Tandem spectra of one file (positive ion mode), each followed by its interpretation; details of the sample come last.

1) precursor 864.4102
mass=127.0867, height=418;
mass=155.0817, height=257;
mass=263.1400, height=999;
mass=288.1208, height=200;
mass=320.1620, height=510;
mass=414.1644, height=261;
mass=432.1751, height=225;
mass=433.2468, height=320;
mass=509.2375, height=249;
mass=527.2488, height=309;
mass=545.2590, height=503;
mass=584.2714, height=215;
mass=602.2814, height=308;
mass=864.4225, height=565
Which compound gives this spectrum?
No confident formula. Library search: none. Retention time: 4.5 min.

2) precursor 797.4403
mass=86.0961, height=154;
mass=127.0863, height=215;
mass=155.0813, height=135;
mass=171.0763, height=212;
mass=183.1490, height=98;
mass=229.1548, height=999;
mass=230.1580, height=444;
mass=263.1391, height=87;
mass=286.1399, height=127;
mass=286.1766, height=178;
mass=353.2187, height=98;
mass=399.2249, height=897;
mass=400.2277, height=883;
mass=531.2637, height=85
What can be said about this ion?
Possibly a dimer of the ion at 399.2249. Fragments with one fitting formula: 171.0763 C7H11N2O3+, 86.0961 C5H12N+. Often a marker: 86.0961 (leucine or isoleucine immonium); isomers are possible. No confident formula. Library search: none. Retention time: 4.4 min.

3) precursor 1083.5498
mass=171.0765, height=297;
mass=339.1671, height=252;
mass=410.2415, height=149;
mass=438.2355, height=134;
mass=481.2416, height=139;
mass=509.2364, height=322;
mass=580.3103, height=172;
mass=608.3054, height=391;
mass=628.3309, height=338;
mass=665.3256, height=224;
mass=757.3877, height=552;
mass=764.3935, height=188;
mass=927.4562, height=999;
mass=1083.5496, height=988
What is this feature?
Fragments with one fitting formula: 171.0765 C7H11N2O3+. No confident formula. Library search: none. Retention time: 4.3 min.

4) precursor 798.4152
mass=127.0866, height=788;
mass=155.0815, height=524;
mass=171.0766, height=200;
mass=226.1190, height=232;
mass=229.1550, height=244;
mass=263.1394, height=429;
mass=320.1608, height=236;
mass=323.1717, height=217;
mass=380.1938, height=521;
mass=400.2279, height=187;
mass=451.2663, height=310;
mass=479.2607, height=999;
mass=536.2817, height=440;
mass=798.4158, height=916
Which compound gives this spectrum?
Fragments with one fitting formula: 171.0766 C7H11N2O3+. No confident formula. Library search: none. Retention time: 4.3 min.

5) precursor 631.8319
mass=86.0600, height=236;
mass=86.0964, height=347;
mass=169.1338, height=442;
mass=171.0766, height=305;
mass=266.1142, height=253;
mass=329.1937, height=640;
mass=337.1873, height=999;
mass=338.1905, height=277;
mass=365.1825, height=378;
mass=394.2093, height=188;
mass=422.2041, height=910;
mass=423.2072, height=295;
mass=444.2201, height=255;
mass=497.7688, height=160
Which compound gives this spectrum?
Fragments with one fitting formula: 171.0766 C7H11N2O3+, 169.1338 C9H17N2O+, 86.0964 C5H12N+, 86.0600 C4H8NO+. Often a marker: 86.0964 (leucine or isoleucine immonium); isomers are possible. No confident formula. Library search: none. Retention time: 4.3 min.

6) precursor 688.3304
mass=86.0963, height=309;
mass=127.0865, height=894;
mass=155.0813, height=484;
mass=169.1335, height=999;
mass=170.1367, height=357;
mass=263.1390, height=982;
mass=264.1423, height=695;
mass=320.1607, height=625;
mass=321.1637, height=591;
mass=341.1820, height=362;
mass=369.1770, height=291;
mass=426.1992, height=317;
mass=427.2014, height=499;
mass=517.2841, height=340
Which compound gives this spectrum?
Fragments with one fitting formula: 169.1335 C9H17N2O+, 86.0963 C5H12N+. Often a marker: 86.0963 (leucine or isoleucine immonium); isomers are possible. No confident formula. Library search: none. Retention time: 4.5 min.

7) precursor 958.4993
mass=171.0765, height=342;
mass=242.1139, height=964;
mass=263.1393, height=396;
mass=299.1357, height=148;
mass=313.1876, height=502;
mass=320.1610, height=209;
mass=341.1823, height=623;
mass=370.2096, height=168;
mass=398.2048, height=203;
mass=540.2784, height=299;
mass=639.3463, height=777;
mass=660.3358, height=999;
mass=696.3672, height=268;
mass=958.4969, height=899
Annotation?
Fragments with one fitting formula: 171.0765 C7H11N2O3+. No confident formula. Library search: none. Retention time: 4.3 min.

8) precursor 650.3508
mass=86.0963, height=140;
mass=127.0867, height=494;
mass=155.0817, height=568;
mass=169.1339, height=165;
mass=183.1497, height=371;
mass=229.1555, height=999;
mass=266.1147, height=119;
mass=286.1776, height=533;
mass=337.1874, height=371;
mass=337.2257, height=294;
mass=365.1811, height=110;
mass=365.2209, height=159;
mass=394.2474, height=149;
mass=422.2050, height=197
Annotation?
Likely formula C30H47N7O9 ([M+H]+, ion C30H48N7O9+). Retention time: 4.5 min.
Peak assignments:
  337.1874 = C16H25N4O4+
  229.1555 = C11H21N2O3+
  183.1497 = C10H19N2O+
  169.1339 = C9H17N2O+
  86.0963 = C5H12N+

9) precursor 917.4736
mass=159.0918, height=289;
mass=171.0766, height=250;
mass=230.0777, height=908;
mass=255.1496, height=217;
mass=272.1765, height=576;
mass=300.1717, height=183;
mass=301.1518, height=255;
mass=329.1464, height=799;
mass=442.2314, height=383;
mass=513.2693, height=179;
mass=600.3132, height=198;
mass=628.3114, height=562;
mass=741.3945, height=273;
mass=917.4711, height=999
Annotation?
Fragments with one fitting formula: 171.0766 C7H11N2O3+, 159.0918 C10H11N2+. Often a marker: 159.0918 (tryptophan immonium); isomers are possible. No confident formula. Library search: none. Retention time: 4.4 min.

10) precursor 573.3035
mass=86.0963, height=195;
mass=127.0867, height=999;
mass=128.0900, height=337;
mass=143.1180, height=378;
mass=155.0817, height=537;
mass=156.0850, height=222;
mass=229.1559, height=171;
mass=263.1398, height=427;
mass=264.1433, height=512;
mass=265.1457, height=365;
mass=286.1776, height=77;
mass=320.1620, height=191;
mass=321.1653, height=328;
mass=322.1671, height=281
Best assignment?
Likely formula C28H40N6O7 ([M+H]+, ion C28H41N6O7+). Class: Polypeptides. Retention time: 4.3 min.
Possible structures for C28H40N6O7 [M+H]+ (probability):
  CC(C)C(NC(=O)C1CCCN1C(=O)CN)C(=O)NCC(=O)N1CCCC1C(=O)NC(Cc1ccccc1)C(=O)O (in silico): 15%
  other: 85%
Peak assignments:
  322.1671 = C18H20N5O+
  265.1457 = C16H17N4+
  263.1398 = C14H19N2O3+
  143.1180 = C7H15N2O+
  86.0963 = C5H12N+

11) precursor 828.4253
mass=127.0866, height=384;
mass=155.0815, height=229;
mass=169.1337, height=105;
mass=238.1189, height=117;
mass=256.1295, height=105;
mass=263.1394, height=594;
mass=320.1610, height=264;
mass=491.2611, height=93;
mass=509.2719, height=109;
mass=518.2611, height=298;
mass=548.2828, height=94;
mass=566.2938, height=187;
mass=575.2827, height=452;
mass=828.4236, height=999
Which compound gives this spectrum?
Fragments with one fitting formula: 169.1337 C9H17N2O+. No confident formula. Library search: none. Retention time: 4.3 min.

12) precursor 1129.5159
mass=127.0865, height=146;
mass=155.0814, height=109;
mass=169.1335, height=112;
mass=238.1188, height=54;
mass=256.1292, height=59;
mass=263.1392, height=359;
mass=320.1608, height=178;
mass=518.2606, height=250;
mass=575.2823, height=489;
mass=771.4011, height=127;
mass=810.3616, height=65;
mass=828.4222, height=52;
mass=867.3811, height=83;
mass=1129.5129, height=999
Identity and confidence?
Fragments with one fitting formula: 169.1335 C9H17N2O+. No confident formula. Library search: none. Retention time: 4.3 min.

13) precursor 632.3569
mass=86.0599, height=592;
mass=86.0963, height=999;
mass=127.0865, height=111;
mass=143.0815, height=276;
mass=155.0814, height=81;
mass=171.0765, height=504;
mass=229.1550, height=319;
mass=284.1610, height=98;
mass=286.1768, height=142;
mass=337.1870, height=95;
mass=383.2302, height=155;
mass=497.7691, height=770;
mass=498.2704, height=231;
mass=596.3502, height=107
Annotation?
Fragments with one fitting formula: 171.0765 C7H11N2O3+, 143.0815 C6H11N2O2+, 86.0963 C5H12N+, 86.0599 C4H8NO+. Often a marker: 86.0963 (leucine or isoleucine immonium); isomers are possible. No confident formula. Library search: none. Retention time: 4.4 min.

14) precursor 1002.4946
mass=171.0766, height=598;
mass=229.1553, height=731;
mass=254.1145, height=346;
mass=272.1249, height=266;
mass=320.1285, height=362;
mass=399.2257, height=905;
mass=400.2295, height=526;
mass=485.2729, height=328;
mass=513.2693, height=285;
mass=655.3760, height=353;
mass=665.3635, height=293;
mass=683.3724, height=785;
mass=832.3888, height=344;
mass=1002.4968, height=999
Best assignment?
Fragments with one fitting formula: 171.0766 C7H11N2O3+. No confident formula. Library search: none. Retention time: 4.3 min.

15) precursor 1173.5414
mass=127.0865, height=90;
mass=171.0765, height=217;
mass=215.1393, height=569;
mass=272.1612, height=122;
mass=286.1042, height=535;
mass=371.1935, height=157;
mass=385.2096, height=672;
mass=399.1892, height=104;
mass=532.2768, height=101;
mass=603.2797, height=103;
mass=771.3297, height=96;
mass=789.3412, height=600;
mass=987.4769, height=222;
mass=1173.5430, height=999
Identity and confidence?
Fragments with one fitting formula: 171.0765 C7H11N2O3+. No confident formula. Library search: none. Retention time: 4.3 min.

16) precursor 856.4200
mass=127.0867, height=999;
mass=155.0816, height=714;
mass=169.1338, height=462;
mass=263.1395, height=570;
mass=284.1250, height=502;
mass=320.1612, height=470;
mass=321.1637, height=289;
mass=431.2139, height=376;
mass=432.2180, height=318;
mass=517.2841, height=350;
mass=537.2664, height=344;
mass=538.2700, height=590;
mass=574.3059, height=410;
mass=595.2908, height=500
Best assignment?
Fragments with one fitting formula: 169.1338 C9H17N2O+. No confident formula. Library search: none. Retention time: 4.4 min.

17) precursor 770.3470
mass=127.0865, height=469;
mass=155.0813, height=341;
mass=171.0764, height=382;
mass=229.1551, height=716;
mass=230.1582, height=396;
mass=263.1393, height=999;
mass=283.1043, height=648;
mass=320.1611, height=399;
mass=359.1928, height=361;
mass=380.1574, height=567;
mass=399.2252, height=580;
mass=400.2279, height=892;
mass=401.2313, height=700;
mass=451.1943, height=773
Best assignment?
Fragments with one fitting formula: 171.0764 C7H11N2O3+. No confident formula. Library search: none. Retention time: 4.3 min.

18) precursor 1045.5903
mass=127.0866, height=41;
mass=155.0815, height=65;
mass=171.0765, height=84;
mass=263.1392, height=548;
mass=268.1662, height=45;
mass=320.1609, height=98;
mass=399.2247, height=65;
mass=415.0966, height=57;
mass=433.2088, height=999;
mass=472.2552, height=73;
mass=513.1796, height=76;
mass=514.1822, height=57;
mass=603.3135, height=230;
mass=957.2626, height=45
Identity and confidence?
Fragments with one fitting formula: 171.0765 C7H11N2O3+. No confident formula. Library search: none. Retention time: 4.4 min.

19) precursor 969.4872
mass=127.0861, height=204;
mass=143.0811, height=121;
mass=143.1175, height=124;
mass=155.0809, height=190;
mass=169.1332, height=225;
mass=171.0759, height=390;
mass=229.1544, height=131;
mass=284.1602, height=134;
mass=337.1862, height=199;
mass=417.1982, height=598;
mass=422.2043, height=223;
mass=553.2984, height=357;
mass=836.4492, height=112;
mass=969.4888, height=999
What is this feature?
Fragments with one fitting formula: 171.0759 C7H11N2O3+, 143.0811 C6H11N2O2+. No confident formula. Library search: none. Retention time: 4.4 min.

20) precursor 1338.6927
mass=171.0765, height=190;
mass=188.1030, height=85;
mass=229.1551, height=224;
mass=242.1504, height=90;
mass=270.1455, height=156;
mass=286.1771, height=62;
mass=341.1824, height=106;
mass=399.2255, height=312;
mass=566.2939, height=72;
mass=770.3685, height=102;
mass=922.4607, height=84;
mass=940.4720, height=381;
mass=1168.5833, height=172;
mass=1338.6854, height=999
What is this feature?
Fragments with one fitting formula: 171.0765 C7H11N2O3+. No confident formula. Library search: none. Retention time: 4.4 min.

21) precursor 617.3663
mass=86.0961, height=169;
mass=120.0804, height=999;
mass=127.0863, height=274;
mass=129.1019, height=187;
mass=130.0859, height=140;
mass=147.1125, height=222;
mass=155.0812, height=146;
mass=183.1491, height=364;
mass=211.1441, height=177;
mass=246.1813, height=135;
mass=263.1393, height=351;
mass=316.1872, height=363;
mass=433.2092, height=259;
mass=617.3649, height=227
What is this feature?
Best ion formula, uncertain: C31H49N6O7+. Retention time: 4.3 min.
Peak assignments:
  617.3649 = C31H49N6O7+ precursor
  433.2092 = C21H29N4O6+
  316.1872 = C14H26N3O5+
  263.1393 = C14H19N2O3+
  246.1813 = C11H24N3O3+
  211.1441 = C11H19N2O2+
  183.1491 = C10H19N2O+
  147.1125 = C6H15N2O2+
  130.0859 = C6H12NO2+
  129.1019 = C6H13N2O+
  120.0804 = C8H10N+
  86.0961 = C5H12N+

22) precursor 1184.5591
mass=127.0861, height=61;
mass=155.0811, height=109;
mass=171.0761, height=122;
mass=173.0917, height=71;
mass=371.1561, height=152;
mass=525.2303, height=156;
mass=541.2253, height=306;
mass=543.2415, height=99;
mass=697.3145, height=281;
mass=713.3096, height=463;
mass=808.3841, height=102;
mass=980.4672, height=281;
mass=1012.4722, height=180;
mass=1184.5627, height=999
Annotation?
Fragments with one fitting formula: 173.0917 C7H13N2O3+, 171.0761 C7H11N2O3+. No confident formula. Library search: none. Retention time: 4.3 min.

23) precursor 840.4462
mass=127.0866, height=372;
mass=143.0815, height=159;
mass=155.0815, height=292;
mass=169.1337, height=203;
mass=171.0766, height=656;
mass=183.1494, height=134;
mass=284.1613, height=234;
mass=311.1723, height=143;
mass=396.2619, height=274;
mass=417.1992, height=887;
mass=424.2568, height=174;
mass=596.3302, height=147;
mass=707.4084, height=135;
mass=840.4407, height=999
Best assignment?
Fragments with one fitting formula: 171.0766 C7H11N2O3+, 169.1337 C9H17N2O+, 143.0815 C6H11N2O2+. No confident formula. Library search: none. Retention time: 4.3 min.

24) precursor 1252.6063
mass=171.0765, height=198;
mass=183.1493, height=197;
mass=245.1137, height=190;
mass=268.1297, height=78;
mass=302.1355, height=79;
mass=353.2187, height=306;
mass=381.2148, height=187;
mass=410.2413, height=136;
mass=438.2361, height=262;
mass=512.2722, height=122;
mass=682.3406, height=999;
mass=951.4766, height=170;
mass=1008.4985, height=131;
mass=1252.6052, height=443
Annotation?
Fragments with one fitting formula: 171.0765 C7H11N2O3+. No confident formula. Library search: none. Retention time: 4.3 min.

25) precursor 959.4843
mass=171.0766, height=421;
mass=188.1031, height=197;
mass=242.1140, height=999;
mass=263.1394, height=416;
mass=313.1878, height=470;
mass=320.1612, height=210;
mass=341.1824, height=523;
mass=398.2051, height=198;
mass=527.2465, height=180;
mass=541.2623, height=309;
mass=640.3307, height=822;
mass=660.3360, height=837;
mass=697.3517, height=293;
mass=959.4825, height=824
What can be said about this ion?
Best ion formula, uncertain: C44H67N10O14+. Retention time: 4.5 min.
Peak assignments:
  959.4825 = C44H67N10O14+ precursor
  263.1394 = C14H19N2O3+
  188.1031 = C7H14N3O3+
  171.0766 = C7H11N2O3+

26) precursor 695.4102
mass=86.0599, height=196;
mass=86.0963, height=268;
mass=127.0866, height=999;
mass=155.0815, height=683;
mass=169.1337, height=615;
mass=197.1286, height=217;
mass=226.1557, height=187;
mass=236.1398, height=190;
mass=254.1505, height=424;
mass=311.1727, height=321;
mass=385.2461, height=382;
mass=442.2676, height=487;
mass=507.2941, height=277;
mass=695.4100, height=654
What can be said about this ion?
Fragments with one fitting formula: 169.1337 C9H17N2O+, 86.0963 C5H12N+, 86.0599 C4H8NO+. Often a marker: 86.0963 (leucine or isoleucine immonium); isomers are possible. No confident formula. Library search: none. Retention time: 4.4 min.

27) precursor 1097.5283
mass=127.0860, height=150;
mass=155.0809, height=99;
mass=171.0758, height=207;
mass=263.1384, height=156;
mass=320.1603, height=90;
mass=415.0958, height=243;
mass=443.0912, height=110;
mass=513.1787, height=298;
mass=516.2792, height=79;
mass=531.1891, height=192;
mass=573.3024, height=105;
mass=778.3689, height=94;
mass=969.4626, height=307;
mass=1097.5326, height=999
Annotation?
Fragments with one fitting formula: 171.0758 C7H11N2O3+. No confident formula. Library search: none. Retention time: 4.4 min.

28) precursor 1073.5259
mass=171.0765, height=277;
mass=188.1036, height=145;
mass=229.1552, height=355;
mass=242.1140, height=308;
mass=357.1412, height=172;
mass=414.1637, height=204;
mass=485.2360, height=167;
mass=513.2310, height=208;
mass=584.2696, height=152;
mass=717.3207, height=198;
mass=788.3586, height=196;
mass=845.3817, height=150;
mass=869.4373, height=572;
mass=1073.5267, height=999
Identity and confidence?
Fragments with one fitting formula: 171.0765 C7H11N2O3+. No confident formula. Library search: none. Retention time: 4.3 min.

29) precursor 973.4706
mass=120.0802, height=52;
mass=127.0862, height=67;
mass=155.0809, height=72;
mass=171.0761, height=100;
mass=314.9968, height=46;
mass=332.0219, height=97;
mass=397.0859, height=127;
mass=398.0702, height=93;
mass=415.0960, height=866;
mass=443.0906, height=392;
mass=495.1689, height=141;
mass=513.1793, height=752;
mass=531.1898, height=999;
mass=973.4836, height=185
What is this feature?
Fragments with one fitting formula: 171.0761 C7H11N2O3+, 120.0802 C8H10N+. No confident formula. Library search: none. Retention time: 4.4 min.

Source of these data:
Source: Burkholderia
Acquired on: Orbitrap ID-X
Preparation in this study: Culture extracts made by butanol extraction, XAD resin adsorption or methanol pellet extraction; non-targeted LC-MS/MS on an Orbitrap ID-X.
Medium: 2S4G
Extract: XAD resin
Method: Orbitrap ID-X LC-MS/MS
Data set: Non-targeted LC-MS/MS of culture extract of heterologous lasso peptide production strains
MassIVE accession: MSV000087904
